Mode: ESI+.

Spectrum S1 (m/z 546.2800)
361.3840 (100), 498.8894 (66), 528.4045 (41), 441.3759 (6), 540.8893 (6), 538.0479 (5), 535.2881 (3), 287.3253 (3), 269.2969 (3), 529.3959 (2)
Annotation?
The ion is C26H45NO9P+. A better scan would help confirm this. Some main peaks are unassigned, so the spectrum may be mixed. It comes off at 12.1 min.

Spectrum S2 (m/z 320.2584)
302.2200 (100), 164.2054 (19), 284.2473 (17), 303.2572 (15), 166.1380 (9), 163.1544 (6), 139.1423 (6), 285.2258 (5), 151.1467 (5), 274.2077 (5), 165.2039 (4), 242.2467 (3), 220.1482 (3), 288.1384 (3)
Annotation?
Tentative composition C20H34NO2+. Some main peaks are unassigned, so the spectrum may be mixed. It comes off at 12.8 min.

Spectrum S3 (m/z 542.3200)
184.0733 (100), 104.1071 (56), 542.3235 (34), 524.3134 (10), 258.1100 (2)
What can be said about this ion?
Probably LPC 20:5, C28H48NO7P, as [M+H]+. It comes off at 13.2 min.
Assigned peaks: m/z 104.1071 C5H14NO+ | m/z 184.0733 C5H15NO4P+ | m/z 524.3134 C28H47NO6P+ | m/z 542.3235 C28H49NO7P+ (precursor)

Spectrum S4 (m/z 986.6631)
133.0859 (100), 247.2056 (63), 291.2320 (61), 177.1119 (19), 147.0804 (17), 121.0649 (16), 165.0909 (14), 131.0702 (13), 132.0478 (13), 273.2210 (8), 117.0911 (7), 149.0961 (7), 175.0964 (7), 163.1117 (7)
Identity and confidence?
[M+NH4]+ of C49H92O18; a weak lead is CCCCCCCCCc1ccc(OCCOCCOCCOCCOCCOCCOCCOCCOCCOCCOCCOCCOCCOCCOCCOCCOCCO)cc1 or something close to it. It comes off at 13.8 min.
Assigned peaks: m/z 117.0911 C6H13O2+ | m/z 121.0649 C8H9O+ | m/z 131.0702 C6H11O3+ | m/z 133.0859 C6H13O3+ | m/z 147.0804 C10H11O+ | m/z 149.0961 C10H13O+ | m/z 163.1117 C11H15O+ | m/z 165.0909 C10H13O2+ | m/z 175.0964 C8H15O4+ | m/z 177.1119 C8H17O4+ | m/z 247.2056 C17H27O+ | m/z 273.2210 C19H29O+ | m/z 291.2320 C19H31O2+
Structure candidates for C49H92O18 [M+NH4]+, most likely first: CCCCCCCCCc1ccc(OCCOCCOCCOCCOCCOCCOCCOCCOCCOCCOCCOCCOCCOCCOCCOCCOCCO)cc1 (0.43) | not listed (0.57)

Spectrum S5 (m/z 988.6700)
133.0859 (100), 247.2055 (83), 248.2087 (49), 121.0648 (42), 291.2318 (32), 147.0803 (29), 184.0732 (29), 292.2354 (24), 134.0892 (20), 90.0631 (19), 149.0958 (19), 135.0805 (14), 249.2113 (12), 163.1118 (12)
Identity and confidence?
No confident match or formula. It comes off at 14.1 min.

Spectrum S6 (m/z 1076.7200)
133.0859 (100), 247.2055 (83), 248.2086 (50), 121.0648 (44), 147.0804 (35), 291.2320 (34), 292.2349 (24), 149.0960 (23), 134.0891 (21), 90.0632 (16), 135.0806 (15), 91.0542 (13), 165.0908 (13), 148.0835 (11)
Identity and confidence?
Low-mass fragments fit 91.0542 C7H7+. It comes off at 13.8 min.

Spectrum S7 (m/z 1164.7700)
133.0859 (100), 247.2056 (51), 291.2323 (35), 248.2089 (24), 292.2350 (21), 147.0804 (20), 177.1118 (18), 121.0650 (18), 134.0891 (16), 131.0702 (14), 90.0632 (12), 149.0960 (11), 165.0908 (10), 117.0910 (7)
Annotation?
[M+NH4]+ of C57H108O22; best candidate, uncertain: CCCCCCCCCc1ccc(OCCOCCOCCOCCOCCOCCOCCOCCOCCOCCOCCOCCOCCOCCOCCOCCOCCOCCOCCOCCOCCO)cc1. The selected precursor is its M+2 isotope peak. It comes off at 13.5 min.

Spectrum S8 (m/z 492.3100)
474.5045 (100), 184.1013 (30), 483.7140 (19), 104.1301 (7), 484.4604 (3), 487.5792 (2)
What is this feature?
The ion is C24H47NO7P+. A better scan would help confirm this. Some main peaks are unassigned, so the spectrum may be mixed. It comes off at 12.1 min.

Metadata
Organism or sample type: Mus musculus; MERS coronavirus
MS platform: LTQ Orbitrap Velos
Dose: 5x10^6 pfu
Method: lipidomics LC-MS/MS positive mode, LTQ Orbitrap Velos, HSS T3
Strain: C57BL/6J-hDPP4
Treatment: icMERS-CoV MA1 infection, 5x10^6 pfu
Material: lung
Time: day 7
Data set: Mouse lung lipidome response to an icMERS coronavirus MM001
MassIVE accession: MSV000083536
